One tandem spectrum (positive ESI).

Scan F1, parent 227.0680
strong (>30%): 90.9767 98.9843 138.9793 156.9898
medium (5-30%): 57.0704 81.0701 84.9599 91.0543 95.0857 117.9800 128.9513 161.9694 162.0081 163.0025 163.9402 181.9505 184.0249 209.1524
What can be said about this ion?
Best ion formula, uncertain: C7H16O6P+. Class: Organic phosphoric acids and derivatives. Confidence 0.73. Eluted at 217 s.
Peak formulas, by exact mass: 156.9898 = C2H6O6P+ (loss of C5H10); 138.9793 = C2H4O5P+ (loss of C5H12O); 98.9843 = H4O4P+ (loss of C7H12O2); 95.0857 = C7H11+ (loss of H5O6P); 91.0543 = C7H7+ (loss of H9O6P); 81.0701 = C6H9+ (loss of CH7O6P); 57.0704 = C4H9+ (loss of C3H7O6P)

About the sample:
Source given for the study: environmental samples
Instrument: Q Exactive
Study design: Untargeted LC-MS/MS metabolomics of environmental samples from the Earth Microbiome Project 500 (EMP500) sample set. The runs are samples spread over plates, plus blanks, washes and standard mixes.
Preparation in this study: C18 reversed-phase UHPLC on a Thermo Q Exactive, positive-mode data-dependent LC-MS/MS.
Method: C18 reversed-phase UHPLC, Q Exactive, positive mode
Study: EMP 500 Metabolomics
